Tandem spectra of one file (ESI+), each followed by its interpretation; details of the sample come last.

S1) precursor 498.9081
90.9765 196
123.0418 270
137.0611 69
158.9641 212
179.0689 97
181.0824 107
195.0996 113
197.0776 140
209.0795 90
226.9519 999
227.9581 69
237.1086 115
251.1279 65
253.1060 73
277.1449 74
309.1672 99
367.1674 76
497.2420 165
Probably not a sample metabolite as such: salt cluster ion, C7H7O14Na8+. Confidence 0.64. Retention time: 11.3 min.

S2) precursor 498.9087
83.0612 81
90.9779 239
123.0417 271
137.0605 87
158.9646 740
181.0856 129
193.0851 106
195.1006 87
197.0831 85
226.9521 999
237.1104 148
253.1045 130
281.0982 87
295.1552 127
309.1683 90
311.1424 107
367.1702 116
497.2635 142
Probably not a sample metabolite as such: salt cluster ion, C7H7O14Na8+. Confidence 0.64. Retention time: 11.4 min.

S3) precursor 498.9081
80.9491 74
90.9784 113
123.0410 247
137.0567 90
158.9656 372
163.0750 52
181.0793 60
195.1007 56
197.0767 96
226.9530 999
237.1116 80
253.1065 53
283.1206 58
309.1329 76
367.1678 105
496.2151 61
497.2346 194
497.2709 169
Likely inorganic or metal-containing ion. This scan alone may not settle the call. Confidence 0.59. Retention time: 11.5 min.

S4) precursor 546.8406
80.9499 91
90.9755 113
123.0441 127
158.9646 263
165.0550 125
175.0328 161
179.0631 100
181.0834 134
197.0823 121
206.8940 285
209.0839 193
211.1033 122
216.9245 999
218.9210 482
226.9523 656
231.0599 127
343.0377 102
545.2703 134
Likely inorganic or metal-containing ion. This scan alone may not settle the call. Confidence 0.78. Retention time: 11.6 min.

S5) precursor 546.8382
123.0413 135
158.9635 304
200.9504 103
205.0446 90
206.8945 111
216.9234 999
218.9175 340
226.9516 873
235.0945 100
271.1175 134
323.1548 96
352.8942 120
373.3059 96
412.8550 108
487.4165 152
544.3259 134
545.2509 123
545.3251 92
Likely inorganic or metal-containing ion. This scan alone may not settle the call. Confidence 0.78. Retention time: 11.6 min.

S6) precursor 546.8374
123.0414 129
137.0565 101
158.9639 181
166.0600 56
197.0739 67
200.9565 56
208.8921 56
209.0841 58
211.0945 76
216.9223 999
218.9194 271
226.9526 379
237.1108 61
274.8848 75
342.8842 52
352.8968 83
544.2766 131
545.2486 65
Likely inorganic or metal-containing ion. Confidence 0.80. Retention time: 11.8 min.

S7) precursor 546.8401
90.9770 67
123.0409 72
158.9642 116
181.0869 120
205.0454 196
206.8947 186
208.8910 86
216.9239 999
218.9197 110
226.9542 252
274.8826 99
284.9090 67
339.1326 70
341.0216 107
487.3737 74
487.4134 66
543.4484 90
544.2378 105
Likely inorganic or metal-containing ion. This scan alone may not settle the call. Confidence 0.77. Retention time: 11.8 min.

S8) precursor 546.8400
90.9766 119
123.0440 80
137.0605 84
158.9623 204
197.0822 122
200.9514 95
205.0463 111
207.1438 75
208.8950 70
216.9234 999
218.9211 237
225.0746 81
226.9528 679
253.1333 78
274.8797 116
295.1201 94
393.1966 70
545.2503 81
Likely inorganic or metal-containing ion. Confidence 0.80. Retention time: 11.9 min.

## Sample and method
Organism or sample type: Homo sapiens
MS platform: maXis
Study design: Stool and serum metabolomes of patients with inflammatory bowel disease (Crohn's disease, ulcerative colitis) and healthy controls were profiled by untargeted LC-MS/MS. The design compares disease groups and sample types to find molecular signatures of Crohn's disease location and severity.
Preparation in this study: Stool extracted overnight at 4 C in 70% methanol with sulfamethoxazole standard, diluted 1:4; Kinetex C18 UPLC, Bruker maxis qTOF, positive mode, data-dependent MS2.
Material: feces
Clinical group: Crohn's disease
Title: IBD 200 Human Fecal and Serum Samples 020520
